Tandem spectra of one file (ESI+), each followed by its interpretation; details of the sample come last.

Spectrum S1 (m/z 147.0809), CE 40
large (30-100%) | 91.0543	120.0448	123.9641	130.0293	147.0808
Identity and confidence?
Ion C10H11O+, likely [M+H]+ of C10H10O; structure open. The spectrum may be mixed. tR 1556 s.

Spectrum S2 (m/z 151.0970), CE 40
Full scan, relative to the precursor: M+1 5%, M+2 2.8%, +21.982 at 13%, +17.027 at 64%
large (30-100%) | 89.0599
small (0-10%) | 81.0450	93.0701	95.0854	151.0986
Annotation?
Tentatively Triethylene glycol, OCCOCCOCCO or a related isomer (C6H14O4, [M+H]+). Class: Organooxygen compounds. (p = 0.51). tR 1557 s.
Peaks:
- m/z 89.0599 C4H9O2+ (loss of C2H6O2)
- m/z 151.0986 C6H15O4+ precursor
Ranked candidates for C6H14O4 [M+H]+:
- Triethylene glycol, OCCOCCOCCO, p=0.45
- other, p=0.55

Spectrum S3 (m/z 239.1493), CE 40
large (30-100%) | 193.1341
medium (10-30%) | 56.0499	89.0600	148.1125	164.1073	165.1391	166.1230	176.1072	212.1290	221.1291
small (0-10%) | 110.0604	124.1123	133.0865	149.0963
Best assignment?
Small ions: 166.1230 C10H16NO+, 165.1391 C10H17N2+, 164.1073 C10H14NO+, 133.0865 C6H13O3+, 110.0604 C6H8NO+, 89.0600 C4H9O2+, 56.0499 C3H6N+. No formula scored well. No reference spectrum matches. The spectrum may be mixed. tR 1557 s.

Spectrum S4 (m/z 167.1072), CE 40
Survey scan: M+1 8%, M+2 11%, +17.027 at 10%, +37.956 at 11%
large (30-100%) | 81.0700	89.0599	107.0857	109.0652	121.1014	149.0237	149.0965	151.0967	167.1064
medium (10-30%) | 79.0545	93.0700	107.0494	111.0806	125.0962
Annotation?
Ion C10H15O2+, likely [M+H]+ of C10H14O2; structure open. (p = 0.86). tR 1557 s.
Peaks:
- m/z 79.0545 C6H7+ (loss of C4H8O2)
- m/z 81.0700 C6H9+ (loss of C4H6O2)
- m/z 93.0700 C7H9+ (loss of C3H6O2)
- m/z 107.0494 C7H7O+ (loss of C3H8O)
- m/z 107.0857 C8H11+ (loss of C2H4O2)
- m/z 109.0652 C7H9O+ (loss of C3H6O)
- m/z 111.0806 C7H11O+ (loss of C3H4O)
- m/z 121.1014 C9H13+ (loss of CH2O2)
- m/z 125.0962 C8H13O+ (loss of C2H2O)
- m/z 149.0965 C10H13O+ (loss of H2O)
- m/z 167.1064 C10H15O2+ precursor

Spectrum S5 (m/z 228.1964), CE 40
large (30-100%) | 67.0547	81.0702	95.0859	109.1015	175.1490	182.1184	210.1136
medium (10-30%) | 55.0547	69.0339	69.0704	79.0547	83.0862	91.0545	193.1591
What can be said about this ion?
Composition C13H26NO2+; not identified further. (p = 1.00) The spectrum may be mixed. tR 1557 s.
Peaks:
- m/z 55.0547 C4H7+ (loss of C9H19NO2)
- m/z 67.0547 C5H7+ (loss of C8H19NO2)
- m/z 69.0339 C4H5O+ (loss of C9H21NO)
- m/z 69.0704 C5H9+ (loss of C8H17NO2)
- m/z 79.0547 C6H7+ (loss of C7H19NO2)
- m/z 81.0702 C6H9+ (loss of C7H17NO2)
- m/z 83.0862 C6H11+ (loss of C7H15NO2)
- m/z 91.0545 C7H7+ (loss of C6H19NO2)
- m/z 95.0859 C7H11+ (loss of C6H15NO2)
- m/z 109.1015 C8H13+ (loss of C5H13NO2)
- m/z 175.1490 C13H19+ (loss of 2 H2O + NH3)
- m/z 193.1591 C13H21O+ (loss of H2O + NH3)
Ranked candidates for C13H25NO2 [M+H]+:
- 13-aminotridec-8-enoic acid, NCCCCC=CCCCCCCC(=O)O, p=0.12
- other, p=0.88

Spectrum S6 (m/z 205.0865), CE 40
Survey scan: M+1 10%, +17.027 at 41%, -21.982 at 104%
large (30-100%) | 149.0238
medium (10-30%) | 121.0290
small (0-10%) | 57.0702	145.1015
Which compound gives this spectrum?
Likely Monobutyl phthalate, CCCCOC(=O)c1ccccc1C(=O)O or a close isomer (C12H14O4, [M+H-H2O]+). Class: Benzene and substituted derivatives. (p = 0.86). tR 1557 s.
Peaks:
- m/z 57.0702 C4H9+ (loss of C8H4O3)
- m/z 121.0290 C7H5O2+ (loss of C5H8O)
- m/z 149.0238 C8H5O3+ (loss of C4H8)
Ranked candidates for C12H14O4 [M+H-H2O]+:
- Monobutyl phthalate, CCCCOC(=O)c1ccccc1C(=O)O, p=0.41
- other, p=0.59

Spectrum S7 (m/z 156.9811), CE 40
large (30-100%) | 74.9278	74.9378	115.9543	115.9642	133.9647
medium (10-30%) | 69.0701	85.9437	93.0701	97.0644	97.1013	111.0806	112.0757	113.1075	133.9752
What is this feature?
No formula scored well. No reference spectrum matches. The spectrum may be mixed. tR 1558 s.

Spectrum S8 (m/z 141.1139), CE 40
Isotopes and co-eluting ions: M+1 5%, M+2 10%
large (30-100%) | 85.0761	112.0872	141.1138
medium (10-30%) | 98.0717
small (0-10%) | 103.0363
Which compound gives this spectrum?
Likely Methenamine, C1N2CN3CN1CN(C2)C3 or a close isomer (C6H12N4, [M+H]+). (p = 0.80). tR 1558 s.
Peaks:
- m/z 85.0761 C4H9N2+ (loss of C2H4N2)
- m/z 98.0717 C4H8N3+ (loss of C2H5N)
- m/z 112.0872 C5H10N3+ (loss of CH3N)
- m/z 141.1138 C6H13N4+ precursor
Ranked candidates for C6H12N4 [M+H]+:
- Methenamine, C1N2CN3CN1CN(C2)C3, p=0.40
- 1,2,3,4,5,6,7,8-octahydropyrazino[2,3-b]pyrazine, C1CNC2=C(N1)NCCN2, p=0.04
- other, p=0.56

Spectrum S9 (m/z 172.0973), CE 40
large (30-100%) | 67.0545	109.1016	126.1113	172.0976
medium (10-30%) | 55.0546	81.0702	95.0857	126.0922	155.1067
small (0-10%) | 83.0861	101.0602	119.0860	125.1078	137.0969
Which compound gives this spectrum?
Composition C8H14NO3+; not identified further. The spectrum may be mixed. tR 1559 s.

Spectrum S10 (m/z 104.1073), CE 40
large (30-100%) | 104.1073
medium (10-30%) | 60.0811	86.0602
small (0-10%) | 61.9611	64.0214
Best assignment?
Ion formula probably C5H14NO+. The spectrum may be mixed. tR 1559 s.

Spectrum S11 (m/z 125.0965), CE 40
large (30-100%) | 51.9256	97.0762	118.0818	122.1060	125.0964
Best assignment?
Ion formula probably C8H13O+. The spectrum may be mixed. tR 1560 s.

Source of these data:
Instrument: Thermo Q Exactive HF-X Orbitrap
Preparation in this study: Serum extracted with 10 volumes ice-cold 80% methanol with 13C6-hippuric acid internal standard; HILIC (SeQuant ZIC-pHILIC) LC-MS on Q Exactive HF-X, full MS with polarity switching; pooled QC with data-dependent MS/MS.
This injection: method: positive ion data-dependent MS/MS; run type: pooled QC; material: Blood (serum); chromatography: HILIC; SeQuant ZIC- pHILIC (150 x 2.1mm,5um)
Data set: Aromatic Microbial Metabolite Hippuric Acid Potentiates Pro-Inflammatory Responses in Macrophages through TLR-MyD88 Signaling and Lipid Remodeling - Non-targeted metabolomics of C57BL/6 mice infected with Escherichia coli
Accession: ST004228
